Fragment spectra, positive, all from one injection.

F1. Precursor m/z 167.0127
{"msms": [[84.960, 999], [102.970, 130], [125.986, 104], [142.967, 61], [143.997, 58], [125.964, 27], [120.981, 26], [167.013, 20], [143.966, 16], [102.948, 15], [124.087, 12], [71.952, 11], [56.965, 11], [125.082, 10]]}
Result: Likely inorganic or metal-containing ion. Confidence 0.80. RT 348 s.

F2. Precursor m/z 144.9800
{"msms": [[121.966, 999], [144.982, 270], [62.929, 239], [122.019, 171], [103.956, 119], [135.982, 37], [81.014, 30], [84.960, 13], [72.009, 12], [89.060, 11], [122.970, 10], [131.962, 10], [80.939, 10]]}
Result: Likely inorganic or metal-containing ion. Confidence 0.80. RT 348 s.

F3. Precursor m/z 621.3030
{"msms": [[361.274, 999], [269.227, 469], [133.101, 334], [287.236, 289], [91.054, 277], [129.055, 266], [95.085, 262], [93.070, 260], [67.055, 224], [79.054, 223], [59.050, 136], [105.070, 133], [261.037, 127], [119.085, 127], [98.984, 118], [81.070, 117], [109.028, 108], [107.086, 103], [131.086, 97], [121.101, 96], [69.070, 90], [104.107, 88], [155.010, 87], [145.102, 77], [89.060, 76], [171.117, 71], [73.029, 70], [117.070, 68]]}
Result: A weak lead: LPI 20:4, C29H49O12P, [M+H]+. Confidence 0.62. RT 349 s.
Annotated peaks: 361.274: C23H37O3+; 287.236: C20H31O+; 269.227: C20H29+; 261.037: C6H14O9P+; 171.117: C13H15+; 155.010: C3H8O5P+; 145.102: C11H13+; 133.101: C10H13+; 131.086: C10H11+; 129.055: C6H9O3+; 121.101: C9H13+; 119.085: C9H11+; 117.070: C9H9+; 109.028: C6H5O2+; 107.086: C8H11+; 105.070: C8H9+; 98.984: H4O4P+; 95.085: C7H11+; 93.070: C7H9+; 91.054: C7H7+; 89.060: C4H9O2+; 81.070: C6H9+; 79.054: C6H7+; 73.029: C3H5O2+; 69.070: C5H9+; 67.055: C5H7+; 59.050: C3H7O+

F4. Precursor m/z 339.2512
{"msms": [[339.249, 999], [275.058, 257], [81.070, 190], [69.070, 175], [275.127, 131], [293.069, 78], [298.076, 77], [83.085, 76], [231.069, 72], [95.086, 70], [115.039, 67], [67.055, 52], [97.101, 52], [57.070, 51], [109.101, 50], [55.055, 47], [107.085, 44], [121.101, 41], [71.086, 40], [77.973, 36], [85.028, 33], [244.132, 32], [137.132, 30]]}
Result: By mass alone: 137.132 C10H17+, 121.101 C9H13+, 115.039 C5H7O3+, 109.101 C8H13+, 107.085 C8H11+, 97.101 C7H13+, 95.086 C7H11+, 85.028 C4H5O2+, 83.085 C6H11+, 81.070 C6H9+, 71.086 C5H11+, 69.070 C5H9+, 67.055 C5H7+, 57.070 C4H9+, 55.055 C4H7+. No confident formula. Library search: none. RT 351 s.

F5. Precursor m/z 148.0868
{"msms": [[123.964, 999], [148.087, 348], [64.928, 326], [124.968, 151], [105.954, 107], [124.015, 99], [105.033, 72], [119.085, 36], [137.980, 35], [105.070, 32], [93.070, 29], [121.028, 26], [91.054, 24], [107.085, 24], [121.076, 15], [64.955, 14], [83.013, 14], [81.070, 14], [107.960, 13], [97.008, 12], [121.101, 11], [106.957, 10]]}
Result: Tentative composition C8H10N3+. This spectrum alone may not be enough to confirm it. Some main peaks are unassigned, so the spectrum may be mixed. RT 351 s.

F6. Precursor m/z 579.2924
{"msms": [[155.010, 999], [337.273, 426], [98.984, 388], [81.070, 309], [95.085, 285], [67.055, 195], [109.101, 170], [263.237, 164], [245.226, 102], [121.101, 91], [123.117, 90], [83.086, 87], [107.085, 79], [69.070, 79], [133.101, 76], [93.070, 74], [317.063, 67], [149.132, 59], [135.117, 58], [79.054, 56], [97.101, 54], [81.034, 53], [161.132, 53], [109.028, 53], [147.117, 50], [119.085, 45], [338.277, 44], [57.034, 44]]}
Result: Tentative composition C27H48O11P+. Confidence 0.81. RT 352 s.
Annotated peaks: 337.273: C21H37O3+; 317.063: C9H18O10P+; 263.237: C18H31O+; 245.226: C18H29+; 161.132: C12H17+; 155.010: C3H8O5P+; 149.132: C11H17+; 147.117: C11H15+; 135.117: C10H15+; 133.101: C10H13+; 123.117: C9H15+; 121.101: C9H13+; 119.085: C9H11+; 109.101: C8H13+; 109.028: C6H5O2+; 107.085: C8H11+; 98.984: H4O4P+; 97.101: C7H13+; 95.085: C7H11+; 93.070: C7H9+; 83.086: C6H11+; 81.070: C6H9+; 81.034: C5H5O+; 79.054: C6H7+; 69.070: C5H9+; 67.055: C5H7+; 57.034: C3H5O+

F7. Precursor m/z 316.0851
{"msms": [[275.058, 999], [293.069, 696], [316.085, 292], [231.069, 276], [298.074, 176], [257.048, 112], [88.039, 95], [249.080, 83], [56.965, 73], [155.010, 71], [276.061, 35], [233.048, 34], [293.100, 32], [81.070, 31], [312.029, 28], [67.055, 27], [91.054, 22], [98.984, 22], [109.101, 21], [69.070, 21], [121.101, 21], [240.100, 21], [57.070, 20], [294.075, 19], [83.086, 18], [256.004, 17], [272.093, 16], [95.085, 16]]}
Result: Precursor loses H2O to 298.074. By mass alone: 88.039 C3H6NO2+. No confident formula. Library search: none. RT 352 s.

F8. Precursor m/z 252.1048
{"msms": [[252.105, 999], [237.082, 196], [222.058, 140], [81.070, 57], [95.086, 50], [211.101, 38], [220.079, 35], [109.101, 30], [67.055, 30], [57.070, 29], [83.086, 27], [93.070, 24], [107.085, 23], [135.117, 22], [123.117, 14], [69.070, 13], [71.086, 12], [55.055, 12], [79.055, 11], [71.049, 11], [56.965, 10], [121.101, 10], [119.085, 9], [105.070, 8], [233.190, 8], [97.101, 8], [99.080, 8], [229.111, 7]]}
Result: Tentative composition C13H18NO2S+. Confidence 0.69. RT 354 s.
Annotated peaks: 252.105: precursor; 237.082: C12H15NO2S+•; 222.058: C11H12NO2S+ (C2H6 lost); 220.079: C12H14NOS+ (CH4O lost); 135.117: C10H15+; 123.117: C9H15+; 121.101: C9H13+; 119.085: C9H11+; 109.101: C8H13+; 107.085: C8H11+; 105.070: C8H9+; 97.101: C7H13+; 95.086: C7H11+; 93.070: C7H9+; 83.086: C6H11+; 81.070: C6H9+; 79.055: C6H7+; 71.086: C5H11+; 71.049: C4H7O+; 69.070: C5H9+; 67.055: C5H7+; 57.070: C4H9+; 55.055: C4H7+

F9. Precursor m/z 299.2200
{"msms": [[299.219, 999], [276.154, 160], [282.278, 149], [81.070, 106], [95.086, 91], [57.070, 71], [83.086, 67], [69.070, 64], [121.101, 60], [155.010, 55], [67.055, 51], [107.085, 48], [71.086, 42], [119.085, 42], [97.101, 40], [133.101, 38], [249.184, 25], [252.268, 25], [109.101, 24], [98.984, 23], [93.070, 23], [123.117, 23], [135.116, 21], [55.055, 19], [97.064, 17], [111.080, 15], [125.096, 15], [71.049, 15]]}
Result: Ion C15H32NaO4+, likely [M+Na]+ of C15H32O4; structure open. Another ion of the same compound would help confirm this. Confidence 0.78. RT 354 s.
Annotated peaks: 299.219: precursor; 135.116: C10H15+; 133.101: C10H13+; 125.096: C8H13O+; 123.117: C9H15+; 121.101: C9H13+; 119.085: C9H11+; 111.080: C7H11O+; 109.101: C8H13+; 107.085: C8H11+; 97.101: C7H13+; 97.064: C6H9O+; 95.086: C7H11+; 93.070: C7H9+; 83.086: C6H11+; 81.070: C6H9+; 71.086: C5H11+; 71.049: C4H7O+; 69.070: C5H9+; 67.055: C5H7+; 57.070: C4H9+; 55.055: C4H7+

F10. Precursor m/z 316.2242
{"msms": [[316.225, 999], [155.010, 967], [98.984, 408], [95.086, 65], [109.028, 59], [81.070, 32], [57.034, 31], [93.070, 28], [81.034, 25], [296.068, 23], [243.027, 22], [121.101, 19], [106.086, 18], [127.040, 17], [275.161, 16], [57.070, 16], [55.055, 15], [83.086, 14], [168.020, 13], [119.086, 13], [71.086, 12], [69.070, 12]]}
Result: By mass alone: 109.028 C6H5O2+, 95.086 C7H11+. No confident formula. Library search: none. RT 354 s.

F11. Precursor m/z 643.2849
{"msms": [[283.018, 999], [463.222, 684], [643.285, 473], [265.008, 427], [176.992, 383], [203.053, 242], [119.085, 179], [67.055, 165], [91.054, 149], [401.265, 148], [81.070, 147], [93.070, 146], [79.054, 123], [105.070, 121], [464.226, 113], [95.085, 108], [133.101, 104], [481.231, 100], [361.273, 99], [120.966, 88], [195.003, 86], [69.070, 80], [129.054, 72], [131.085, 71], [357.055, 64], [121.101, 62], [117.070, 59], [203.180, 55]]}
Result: A weak lead: LPI 20:4, C29H49O12P, [M+Na]+. Confidence 0.50. RT 355 s.
Annotated peaks: 643.285: precursor; 481.231: C23H39NaO7P+; 463.222: C23H37NaO6P+; 361.273: C23H37O3+; 357.055: C9H19NaO11P+; 283.018: C6H13NaO9P+; 265.008: C6H11NaO8P+; 203.180: C15H23+; 203.053: C6H12NaO6+; 195.003: C3H9NaO6P+; 176.992: C3H7NaO5P+; 133.101: C10H13+; 131.085: C10H11+; 129.054: C6H9O3+; 121.101: C9H13+; 119.085: C9H11+; 117.070: C9H9+; 105.070: C8H9+; 95.085: C7H11+; 93.070: C7H9+; 91.054: C7H7+; 81.070: C6H9+; 79.054: C6H7+; 69.070: C5H9+; 67.055: C5H7+

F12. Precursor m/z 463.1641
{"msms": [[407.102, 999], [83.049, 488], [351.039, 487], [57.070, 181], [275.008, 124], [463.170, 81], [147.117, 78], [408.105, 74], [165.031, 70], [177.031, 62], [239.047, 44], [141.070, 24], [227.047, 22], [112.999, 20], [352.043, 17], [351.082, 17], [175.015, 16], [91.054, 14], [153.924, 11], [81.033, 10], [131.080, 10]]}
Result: Ion C20H33O8P2+, likely [M+H]+ of C20H32O8P2; structure open. Confidence 0.75. RT 355 s.
Annotated peaks: 463.170: precursor; 407.102: C16H25O8P2+ (C4H8 lost); 351.039: C12H17O8P2+; 275.008: C6H13O8P2+; 239.047: C11H12O4P+; 177.031: C6H10O4P+; 165.031: C5H10O4P+; 147.117: C11H15+; 83.049: C5H7O+; 57.070: C4H9+
Candidates for C20H32O8P2 [M+H]+, with the chance of each: COP1(=O)OCC2(CO1)COP(=O)(Oc1ccc(C(C)(C)C)cc1C(C)(C)C)OC2 (in silico), p=0.16; something else, p=0.84

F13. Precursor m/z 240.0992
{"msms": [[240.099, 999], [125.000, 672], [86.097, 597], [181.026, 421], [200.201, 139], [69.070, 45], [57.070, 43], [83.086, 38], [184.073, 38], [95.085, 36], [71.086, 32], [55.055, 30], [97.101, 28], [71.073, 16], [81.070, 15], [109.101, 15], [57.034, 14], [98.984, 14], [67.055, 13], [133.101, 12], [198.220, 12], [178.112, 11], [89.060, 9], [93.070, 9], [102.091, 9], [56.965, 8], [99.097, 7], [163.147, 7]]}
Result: Tentatively C[N+](C)(C)CCOP(=O)(O)OCCC=O or a related isomer (C8H19NO5P, [M]+). Confidence 0.50. RT 357 s.
Annotated peaks: 240.099: precursor; 184.073: C5H15NO4P+ (C3H4O lost); 181.026: C5H10O5P+ (C3H9N lost); 125.000: C2H6O4P+; 97.101: C7H13+; 95.085: C7H11+; 86.097: C5H12N+; 83.086: C6H11+; 71.086: C5H11+; 69.070: C5H9+; 57.070: C4H9+; 55.055: C4H7+
Candidates, with the chance of each: Glycero-3-phosphocholine, C[N+](C)(C)CCOP(=O)([O-])OCC(O)CO as [M+H-H2O]+, p=0.30; C[N+](C)(C)CCOP(=O)(O)OCCC=O as [M]+, p=0.21; C[N+](C)(C)CCOP(=O)([O-])OCC1CO1 as [M+H]+, p=0.06; 2-oxopropyl 2-(trimethylazaniumyl)ethyl phosphate, CC(=O)COP(=O)([O-])OCC[N+](C)(C)C as [M]+, p=0.06; something else, p=0.37

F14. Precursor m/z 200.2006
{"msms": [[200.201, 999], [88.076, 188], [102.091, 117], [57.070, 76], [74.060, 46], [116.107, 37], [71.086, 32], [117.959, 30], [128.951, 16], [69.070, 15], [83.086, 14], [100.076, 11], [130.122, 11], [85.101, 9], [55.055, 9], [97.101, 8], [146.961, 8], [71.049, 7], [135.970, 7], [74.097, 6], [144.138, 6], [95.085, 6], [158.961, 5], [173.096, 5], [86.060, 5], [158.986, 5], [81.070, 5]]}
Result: Likely Dodecanamide, CCCCCCCCCCCC(N)=O or a close isomer (C12H25NO, [M+H]+). Confidence 0.76. RT 358 s.
Annotated peaks: 200.201: precursor; 130.122: C7H16NO+ (C5H10 lost); 116.107: C6H14NO+ (C6H12 lost); 102.091: C5H12NO+ (C7H14 lost); 100.076: C5H10NO+; 97.101: C7H13+; 88.076: C4H10NO+; 85.101: C6H13+; 83.086: C6H11+; 74.060: C3H8NO+; 71.086: C5H11+; 69.070: C5H9+; 57.070: C4H9+; 55.055: C4H7+
Candidates for C12H25NO [M+H]+, with the chance of each: Dodecanamide, CCCCCCCCCCCC(N)=O, p=0.76; something else, p=0.24

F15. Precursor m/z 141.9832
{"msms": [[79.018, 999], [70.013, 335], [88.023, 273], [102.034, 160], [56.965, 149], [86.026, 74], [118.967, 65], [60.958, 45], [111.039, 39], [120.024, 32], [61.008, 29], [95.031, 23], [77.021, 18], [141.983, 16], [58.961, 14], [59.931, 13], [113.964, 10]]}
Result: By mass alone: 79.018 C5H3O+. No confident formula. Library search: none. RT 358 s.

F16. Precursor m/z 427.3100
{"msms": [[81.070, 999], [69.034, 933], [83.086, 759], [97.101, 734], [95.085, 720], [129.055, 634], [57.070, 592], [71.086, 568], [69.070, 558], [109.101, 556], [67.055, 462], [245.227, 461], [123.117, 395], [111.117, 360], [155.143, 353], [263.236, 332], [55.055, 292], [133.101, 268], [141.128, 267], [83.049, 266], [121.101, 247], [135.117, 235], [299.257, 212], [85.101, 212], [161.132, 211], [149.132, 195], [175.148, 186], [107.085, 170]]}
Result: By mass alone: 161.132 C12H17+, 155.143 C10H19O+, 149.132 C11H17+, 141.128 C9H17O+, 135.117 C10H15+, 133.101 C10H13+, 129.055 C6H9O3+, 123.117 C9H15+, 121.101 C9H13+, 111.117 C8H15+, 109.101 C8H13+, 107.085 C8H11+, 97.101 C7H13+, 95.085 C7H11+, 85.101 C6H13+, 83.086 C6H11+, 83.049 C5H7O+, 81.070 C6H9+, 71.086 C5H11+, 69.070 C5H9+, 69.034 C4H5O+, 67.055 C5H7+, 57.070 C4H9+, 55.055 C4H7+. No confident formula. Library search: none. RT 359 s.

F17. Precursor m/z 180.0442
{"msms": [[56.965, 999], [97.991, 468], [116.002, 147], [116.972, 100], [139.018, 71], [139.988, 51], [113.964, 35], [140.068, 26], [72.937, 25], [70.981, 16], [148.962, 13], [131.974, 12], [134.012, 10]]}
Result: Likely calcium adduct ion: CaC6H10N3O+. Confidence 0.94. RT 359 s.

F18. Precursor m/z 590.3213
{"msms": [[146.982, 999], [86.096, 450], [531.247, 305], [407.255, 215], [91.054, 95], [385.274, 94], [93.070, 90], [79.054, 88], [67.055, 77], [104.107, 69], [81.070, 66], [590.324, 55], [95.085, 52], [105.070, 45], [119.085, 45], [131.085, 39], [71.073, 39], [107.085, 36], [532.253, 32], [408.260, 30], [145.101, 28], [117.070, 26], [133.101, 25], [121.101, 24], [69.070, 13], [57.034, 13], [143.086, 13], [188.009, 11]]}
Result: A weak lead: LPC 22:6, C30H50NO7P, [M+Na]+. Confidence 0.60. RT 360 s.
Annotated peaks: 590.324: precursor; 531.247: C27H41NaO7P+ (C3H9N lost); 385.274: C25H37O3+; 146.982: C2H5NaO4P+; 119.085: C9H11+; 105.070: C8H9+; 104.107: C5H14NO+; 95.085: C7H11+; 93.070: C7H9+; 91.054: C7H7+; 86.096: C5H12N+; 81.070: C6H9+; 79.054: C6H7+; 67.055: C5H7+

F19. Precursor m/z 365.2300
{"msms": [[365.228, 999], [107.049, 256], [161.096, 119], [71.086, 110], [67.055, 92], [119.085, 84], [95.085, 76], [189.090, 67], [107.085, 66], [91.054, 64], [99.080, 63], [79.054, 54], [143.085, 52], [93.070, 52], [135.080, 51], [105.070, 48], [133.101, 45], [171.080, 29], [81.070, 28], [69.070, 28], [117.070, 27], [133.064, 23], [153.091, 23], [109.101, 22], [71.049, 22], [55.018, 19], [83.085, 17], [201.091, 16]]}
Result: By mass alone: 143.085 C11H11+, 135.080 C9H11O+, 133.101 C10H13+, 119.085 C9H11+, 117.070 C9H9+, 109.101 C8H13+, 107.085 C8H11+, 107.049 C7H7O+, 105.070 C8H9+, 99.080 C6H11O+, 95.085 C7H11+, 93.070 C7H9+, 91.054 C7H7+, 83.085 C6H11+, 81.070 C6H9+, 79.054 C6H7+, 71.086 C5H11+, 71.049 C4H7O+, 69.070 C5H9+, 67.055 C5H7+, 55.018 C3H3O+. Commonly read as 91.054 (benzyl or tropylium), though other structures fit. Candidate ion formulas, none certain: C19H34NaO5+ (97% of fragment height). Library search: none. RT 360 s.

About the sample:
Species: Mus musculus
Instrument: Q Exactive
Run details: material: serum; strain: C57BL/6N; method: C18 reverse phase, positive mode, Q Exactive; treatment: sleep deprivation; extract: methanol-water (4:1)
Dataset: ONR Primary - plasma
Keywords: sleep, GNPS, plasma, metabolomics
